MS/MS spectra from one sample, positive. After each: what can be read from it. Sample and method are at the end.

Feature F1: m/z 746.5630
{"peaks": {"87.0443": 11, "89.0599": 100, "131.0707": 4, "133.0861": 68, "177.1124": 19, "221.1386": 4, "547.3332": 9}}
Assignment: Fragment formulas: 133.0861 C6H13O3+, 89.0599 C4H9O2+. Best ion formula, uncertain: C37H80NO13+. Class: Organooxygen compounds. Retention time: 11.0 min.
Candidates for C37H76O13 [M+NH4]+, with the chance of each: CCCCCCCCCCCCCOCCOCCOCCOCCOCCOCCOCCOCCOCCOCCOCCOCCO 0.16 | CCCCCCCCCCCC(C)OCCOCCOCCOCCOCCOCCOCCOCCOCCOCCOCCOCCO (in silico) 0.06 | something else 0.78

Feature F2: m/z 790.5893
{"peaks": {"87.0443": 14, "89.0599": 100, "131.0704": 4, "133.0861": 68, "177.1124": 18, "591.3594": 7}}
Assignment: Peaks explained: 177.1124 C8H17O4+, 133.0861 C6H13O3+, 89.0599 C4H9O2+. C39H84NO14+; most likely C39H80O14 as [M+NH4]+. No structure assigned. Class: Organooxygen compounds. Retention time: 10.9 min.
Candidates for C39H80O14 [M+NH4]+, with the chance of each: CCCCCCCCCCCCCOCCOCCOCCOCCOCCOCCOCCOCCOCCOCCOCCOCCOCCO 0.30 | CCCCCCCCCCCC(C)OCCOCCOCCOCCOCCOCCOCCOCCOCCOCCOCCOCCOCCO (in silico) 0.04 | CC(C)CCCCCCCCCCOCCOCCOCCOCCOCCOCCOCCOCCOCCOCCOCCOCCOCCO 0.04 | something else 0.62

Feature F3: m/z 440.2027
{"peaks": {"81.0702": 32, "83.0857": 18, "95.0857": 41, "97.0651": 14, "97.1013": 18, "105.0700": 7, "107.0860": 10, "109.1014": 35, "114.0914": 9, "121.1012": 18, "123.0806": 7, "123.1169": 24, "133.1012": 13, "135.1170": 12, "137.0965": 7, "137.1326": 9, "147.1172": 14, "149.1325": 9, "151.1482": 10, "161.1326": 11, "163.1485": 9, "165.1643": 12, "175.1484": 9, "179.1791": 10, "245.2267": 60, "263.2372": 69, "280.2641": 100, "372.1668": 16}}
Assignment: By mass alone: 123.1169 C9H15+, 109.1014 C8H13+, 95.0857 C7H11+, 83.0857 C6H11+, 81.0702 C6H9+. Ranked ion formulas (unconfirmed): C22H35NO4PS+ 0.08. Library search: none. Retention time: 11.2 min.

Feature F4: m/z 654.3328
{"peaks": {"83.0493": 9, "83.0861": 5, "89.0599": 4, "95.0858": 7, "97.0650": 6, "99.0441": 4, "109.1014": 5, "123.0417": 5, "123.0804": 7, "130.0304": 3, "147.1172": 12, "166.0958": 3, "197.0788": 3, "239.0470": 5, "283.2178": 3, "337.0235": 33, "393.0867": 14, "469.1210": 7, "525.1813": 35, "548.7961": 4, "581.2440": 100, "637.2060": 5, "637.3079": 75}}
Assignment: Fragment formulas: 637.3079 C33H51O8P2+, 581.2440 C29H43O8P2+. [M+NH4]+ of C33H50O8P2; best candidate, uncertain: CC(C)(C)c1ccc(OP2(=O)OCC3(CO2)COP(=O)(Oc2ccc(C(C)(C)C)cc2C(C)(C)C)OC3)c(C(C)(C)C)c1. Class: Organic phosphoric acids and derivatives. Retention time: 11.1 min.
Candidates for C33H50O8P2 [M+NH4]+, with the chance of each: CC(C)(C)c1ccc(OP2(=O)OCC3(CO2)COP(=O)(Oc2ccc(C(C)(C)C)cc2C(C)(C)C)OC3)c(C(C)(C)C)c1 0.65 | something else 0.35

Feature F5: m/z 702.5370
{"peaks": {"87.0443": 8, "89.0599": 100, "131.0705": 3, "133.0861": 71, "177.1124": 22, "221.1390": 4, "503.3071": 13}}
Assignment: Fragments: 177.1124 C8H17O4+, 133.0861 C6H13O3+, 89.0599 C4H9O2+. Best ion formula, uncertain: C35H76NO12+. Retention time: 11.0 min.
Candidates for C35H72O12 [M+NH4]+, with the chance of each: CCCCCCCCCCCCCOCCOCCOCCOCCOCCOCCOCCOCCOCCOCCOCCO 0.41 | something else 0.59

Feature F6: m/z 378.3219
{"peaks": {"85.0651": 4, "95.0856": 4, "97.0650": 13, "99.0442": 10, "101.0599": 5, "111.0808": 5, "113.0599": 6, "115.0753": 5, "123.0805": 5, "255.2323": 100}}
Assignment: By mass alone: 115.0753 C6H11O2+, 113.0599 C6H9O2+, 111.0808 C7H11O+, 99.0442 C5H7O2+, 97.0650 C6H9O+. Ranked ion formulas (unconfirmed): C20H44NO5+ 0.40. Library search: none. Retention time: 11.1 min.

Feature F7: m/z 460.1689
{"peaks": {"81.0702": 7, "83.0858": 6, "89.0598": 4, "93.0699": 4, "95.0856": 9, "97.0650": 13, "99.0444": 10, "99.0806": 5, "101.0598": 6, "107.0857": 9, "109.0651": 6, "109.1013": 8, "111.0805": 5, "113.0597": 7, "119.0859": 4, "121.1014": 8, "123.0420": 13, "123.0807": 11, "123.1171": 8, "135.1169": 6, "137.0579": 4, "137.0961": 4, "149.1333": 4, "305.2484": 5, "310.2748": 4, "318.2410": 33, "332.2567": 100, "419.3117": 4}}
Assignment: By mass alone: 123.1171 C9H15+, 107.0857 C8H11+, 99.0444 C5H7O2+, 97.0650 C6H9O+, 95.0856 C7H11+. No confident formula. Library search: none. Retention time: 10.9 min.

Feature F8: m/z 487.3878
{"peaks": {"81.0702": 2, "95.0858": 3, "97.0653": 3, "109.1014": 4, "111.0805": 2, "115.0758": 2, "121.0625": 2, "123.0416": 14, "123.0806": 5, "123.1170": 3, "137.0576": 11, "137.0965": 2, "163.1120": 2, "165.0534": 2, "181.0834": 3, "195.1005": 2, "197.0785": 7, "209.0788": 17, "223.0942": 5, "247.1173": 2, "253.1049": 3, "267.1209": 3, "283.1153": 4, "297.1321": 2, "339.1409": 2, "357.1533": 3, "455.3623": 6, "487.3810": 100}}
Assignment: Precursor loses CH4O to 455.3623. By mass alone: 163.1120 C11H15O+, 123.1170 C9H15+, 109.1014 C8H13+, 97.0653 C6H9O+, 95.0858 C7H11+. No confident formula. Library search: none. Retention time: 11.0 min.

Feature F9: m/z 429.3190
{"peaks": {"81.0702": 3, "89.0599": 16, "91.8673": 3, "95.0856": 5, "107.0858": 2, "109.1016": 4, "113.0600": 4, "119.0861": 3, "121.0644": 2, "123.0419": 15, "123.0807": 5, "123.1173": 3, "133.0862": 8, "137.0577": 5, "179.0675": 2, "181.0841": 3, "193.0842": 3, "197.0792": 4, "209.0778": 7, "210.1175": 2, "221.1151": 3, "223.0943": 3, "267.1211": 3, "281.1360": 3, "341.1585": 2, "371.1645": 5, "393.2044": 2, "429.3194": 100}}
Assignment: Tentatively Laureth-5, CCCCCCCCCCCCOCCOCCOCCOCCOCCO or a related isomer (C22H46O6, [M+Na]+). This ion alone may not settle the call. Retention time: 10.9 min.

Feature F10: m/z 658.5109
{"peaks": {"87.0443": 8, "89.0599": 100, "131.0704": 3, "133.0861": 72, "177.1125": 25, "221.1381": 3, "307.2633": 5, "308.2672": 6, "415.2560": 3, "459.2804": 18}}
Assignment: Fragments: 459.2804 C20H43O11+, 307.2633 C20H35O2+, 177.1125 C8H17O4+, 133.0861 C6H13O3+, 89.0599 C4H9O2+, 87.0443 C4H7O2+. C33H72NO11+; most likely C33H68O11 as [M+NH4]+. No structure assigned. Class: Organooxygen compounds. Retention time: 11.0 min.
Candidates for C33H68O11 [M+NH4]+, with the chance of each: C13-Alcohol-10-ethoxylate, CCCCCCCCCCCCCOCCOCCOCCOCCOCCOCCOCCOCCOCCOCCO 0.23 | CCCCCCCCCCCC(C)OCCOCCOCCOCCOCCOCCOCCOCCOCCOCCO 0.20 | CC(C)CCCCCCCCCCOCCOCCOCCOCCOCCOCCOCCOCCOCCOCCO 0.05 | something else 0.52

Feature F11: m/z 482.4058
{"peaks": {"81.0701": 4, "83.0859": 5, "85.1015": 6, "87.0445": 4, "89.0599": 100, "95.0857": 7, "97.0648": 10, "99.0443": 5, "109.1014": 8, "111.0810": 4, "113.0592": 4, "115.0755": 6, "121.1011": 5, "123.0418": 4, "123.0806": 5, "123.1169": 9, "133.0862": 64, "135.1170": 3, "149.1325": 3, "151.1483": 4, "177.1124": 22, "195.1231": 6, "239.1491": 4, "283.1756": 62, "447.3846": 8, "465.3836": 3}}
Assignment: Peaks explained: 283.1756 C12H27O7+, 123.1169 C9H15+, 97.0648 C6H9O+. C25H56NO7+; most likely C25H52O7 as [M+NH4]+. No structure assigned. Class: Organooxygen compounds. Retention time: 11.1 min.
Candidates for C25H52O7 [M+NH4]+, with the chance of each: CCCCCCCCCCCCCOCCOCCOCCOCCOCCOCCO 0.28 | CCCCCCCCCCCC(C)OCCOCCOCCOCCOCCOCCO (in silico) 0.06 | something else 0.66

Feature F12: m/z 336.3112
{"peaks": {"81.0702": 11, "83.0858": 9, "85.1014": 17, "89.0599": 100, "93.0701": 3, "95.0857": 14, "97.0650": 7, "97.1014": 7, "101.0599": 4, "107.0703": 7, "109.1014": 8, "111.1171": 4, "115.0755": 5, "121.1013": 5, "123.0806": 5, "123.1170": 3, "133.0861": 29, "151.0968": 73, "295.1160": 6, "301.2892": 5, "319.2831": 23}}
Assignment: Assigned ions: 151.0968 C6H15O4+, 95.0857 C7H11+, 85.1014 C6H13+, 81.0702 C6H9+. Tentatively Triethylene Glycol Monododecyl Ether, CCCCCCCCCCCCOCCOCCOCCO or a related isomer (C18H38O4, [M+NH4]+). Class: Organooxygen compounds. Retention time: 10.9 min.
Candidates for C18H38O4 [M+NH4]+, with the chance of each: Triethylene Glycol Monododecyl Ether, CCCCCCCCCCCCOCCOCCOCCO 0.70 | something else 0.30

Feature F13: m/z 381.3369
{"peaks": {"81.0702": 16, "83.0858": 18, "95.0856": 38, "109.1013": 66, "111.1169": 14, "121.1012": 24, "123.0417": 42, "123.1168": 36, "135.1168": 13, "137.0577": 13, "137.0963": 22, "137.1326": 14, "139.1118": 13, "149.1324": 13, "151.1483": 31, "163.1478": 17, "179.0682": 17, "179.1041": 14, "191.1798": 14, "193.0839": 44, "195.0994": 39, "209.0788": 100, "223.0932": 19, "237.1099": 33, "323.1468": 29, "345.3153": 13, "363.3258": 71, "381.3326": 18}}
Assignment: Precursor loses H2O to 363.3258, 2 H2O to 345.3153. Main product ions: 363.3258 C24H43O2+, 151.1483 C11H19+, 123.1168 C9H15+, 121.1012 C9H13+, 109.1013 C8H13+, 95.0856 C7H11+. Ion formula C24H45O3+; adduct and structure open. Retention time: 11.2 min.

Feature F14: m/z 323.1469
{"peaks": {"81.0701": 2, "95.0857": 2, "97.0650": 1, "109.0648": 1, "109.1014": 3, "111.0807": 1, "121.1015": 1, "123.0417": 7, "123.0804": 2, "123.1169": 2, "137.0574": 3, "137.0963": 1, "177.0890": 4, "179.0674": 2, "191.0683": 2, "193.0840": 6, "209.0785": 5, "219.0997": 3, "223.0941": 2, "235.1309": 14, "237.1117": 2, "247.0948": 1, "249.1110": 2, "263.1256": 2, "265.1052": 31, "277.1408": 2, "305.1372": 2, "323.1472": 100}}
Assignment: Precursor loses C6H10O4 to 177.0890. Fragment formulas: 265.1052 C12H18NaO5+, 235.1309 C12H20NaO3+, 209.0785 C9H14NaO4+, 193.0840 C9H14NaO3+, 177.0890 C9H14NaO2+, 123.0417 C5H8NaO2+. C15H24NaO6+; most likely C15H24O6 as [M+Na]+. No structure assigned. Retention time: 11.0 min.

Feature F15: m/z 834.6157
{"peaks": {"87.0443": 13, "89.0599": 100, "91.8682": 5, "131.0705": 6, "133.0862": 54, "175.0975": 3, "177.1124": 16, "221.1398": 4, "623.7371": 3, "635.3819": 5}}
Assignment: Tentatively CCCCCCCCCCCCCOCCOCCOCCOCCOCCOCCOCCOCCOCCOCCOCCOCCOCCOCCO or a related isomer (C41H84O15, [M+NH4]+). Retention time: 10.9 min.
Candidates for C41H84O15 [M+NH4]+, with the chance of each: CCCCCCCCCCCCCOCCOCCOCCOCCOCCOCCOCCOCCOCCOCCOCCOCCOCCOCCO 0.67 | something else 0.33

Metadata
Source given for the study: environmental samples
Acquired on: Q Exactive
This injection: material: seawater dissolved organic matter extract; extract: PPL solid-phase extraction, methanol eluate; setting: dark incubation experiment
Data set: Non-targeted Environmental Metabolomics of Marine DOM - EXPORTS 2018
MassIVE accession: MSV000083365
